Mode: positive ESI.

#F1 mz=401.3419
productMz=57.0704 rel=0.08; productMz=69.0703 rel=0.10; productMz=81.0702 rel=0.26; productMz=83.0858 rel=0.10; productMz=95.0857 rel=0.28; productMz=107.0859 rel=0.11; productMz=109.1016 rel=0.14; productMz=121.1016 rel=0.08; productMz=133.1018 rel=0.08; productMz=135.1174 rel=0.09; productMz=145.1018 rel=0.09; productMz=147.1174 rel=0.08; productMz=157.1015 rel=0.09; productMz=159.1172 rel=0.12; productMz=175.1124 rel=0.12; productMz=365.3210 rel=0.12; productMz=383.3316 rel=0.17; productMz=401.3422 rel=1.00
Likely 7-Oxocholesterol, CC(C)CCCC(C)C1CCC2C3C(=O)C=C4CC(O)CCC4(C)C3CCC12C or a close isomer (C27H44O2, [M+H]+). RT = 438 s.
Ranked candidates for C27H44O2 [M+H]+: 7-Oxocholesterol, CC(C)CCCC(C)C1CCC2C3C(=O)C=C4CC(O)CCC4(C)C3CCC12C: 45%; CC(C)CCCC(C)C1CCC2C3C(=O)C4OC45CCCCC5(C)C3CCC12C: 6%; 7-Dehydrocholesterol 5,6-oxide, CC(C)CCCC(C)C1CCC2C3=CC4OC45CC(O)CCC5(C)C3CCC21C: 4%; none of these: 45%
Peak assignments: m/z 57.0704 C4H9+; m/z 69.0703 C5H9+; m/z 81.0702 C6H9+; m/z 83.0858 C6H11+; m/z 95.0857 C7H11+; m/z 107.0859 C8H11+; m/z 109.1016 C8H13+; m/z 121.1016 C9H13+; m/z 133.1018 C10H13+; m/z 135.1174 C10H15+; m/z 145.1018 C11H13+; m/z 147.1174 C11H15+; m/z 157.1015 C12H13+; m/z 159.1172 C12H15+; m/z 175.1124 C12H15O+; m/z 365.3210 C27H41+ (2 H2O lost); m/z 383.3316 C27H43O+ (H2O lost); m/z 401.3422 precursor

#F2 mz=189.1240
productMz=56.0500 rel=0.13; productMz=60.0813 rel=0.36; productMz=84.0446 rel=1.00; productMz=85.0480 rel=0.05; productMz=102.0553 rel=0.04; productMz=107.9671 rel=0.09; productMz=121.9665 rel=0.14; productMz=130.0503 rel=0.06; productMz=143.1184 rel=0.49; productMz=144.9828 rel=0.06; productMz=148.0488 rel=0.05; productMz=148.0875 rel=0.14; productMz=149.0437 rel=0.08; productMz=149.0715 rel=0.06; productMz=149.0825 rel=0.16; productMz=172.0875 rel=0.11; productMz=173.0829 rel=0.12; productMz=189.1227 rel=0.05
Best ion formula, uncertain: C8H17N2O3+. Class: Carboxylic acids and derivatives. RT = 441 s.
Ranked candidates for C8H16N2O3 [M+H]+: CC(C)NC(=O)CCC(N)C(=O)O: 6%; DIBOA tetrahexose, C[N+](C)(C)C(CCC(N)=O)C(=O)[O-]: 5%; 2-amino-5-oxo-5-(propylamino)pentanoic acid, CCCNC(=O)CCC(N)C(=O)O: 4%; none of these: 85%
Peak assignments: m/z 56.0500 C3H6N+ (C5H11NO3 lost); m/z 60.0813 C3H10N+ (C5H7NO3 lost); m/z 84.0446 C4H6NO+ (C4H11NO2 lost); m/z 102.0553 C4H8NO2+ (C4H9NO lost); m/z 130.0503 C5H8NO3+ (C3H9N lost); m/z 143.1184 C7H15N2O+ (CH2O2 lost); m/z 189.1227 precursor

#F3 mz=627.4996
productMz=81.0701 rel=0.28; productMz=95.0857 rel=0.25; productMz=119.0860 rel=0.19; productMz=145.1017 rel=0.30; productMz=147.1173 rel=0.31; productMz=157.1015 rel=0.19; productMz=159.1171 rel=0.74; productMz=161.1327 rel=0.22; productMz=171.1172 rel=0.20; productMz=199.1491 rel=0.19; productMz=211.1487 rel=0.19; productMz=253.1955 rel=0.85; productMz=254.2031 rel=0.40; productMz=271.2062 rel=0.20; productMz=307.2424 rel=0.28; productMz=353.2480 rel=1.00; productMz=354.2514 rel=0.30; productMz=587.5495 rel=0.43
Best ion formula, uncertain: C40H67O5+. RT = 441 s.
Ranked candidates for C40H66O5 [M+H]+: CCCCCCCCCCCCCCCC(=O)OC1CCC2(C)C(CC(=O)C3C2CCC2(C)C(C(C)C=CC(=O)O)CCC32)C1 (in silico): 10%; none of these: 90%
Peak assignments: m/z 81.0701 C6H9+; m/z 95.0857 C7H11+; m/z 119.0860 C9H11+; m/z 145.1017 C11H13+; m/z 147.1173 C11H15+; m/z 157.1015 C12H13+; m/z 159.1171 C12H15+; m/z 161.1327 C12H17+; m/z 171.1172 C13H15+; m/z 199.1491 C15H19+; m/z 211.1487 C16H19+; m/z 253.1955 C19H25+; m/z 254.2031 C19H26+•; m/z 271.2062 C19H27O+; m/z 307.2424 C23H31+; m/z 353.2480 C24H33O2+

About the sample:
Source: Mus musculus
MS platform: Q Exactive
Preparation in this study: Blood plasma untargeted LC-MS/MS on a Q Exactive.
Time: 10 weeks
Material: blood plasma
Data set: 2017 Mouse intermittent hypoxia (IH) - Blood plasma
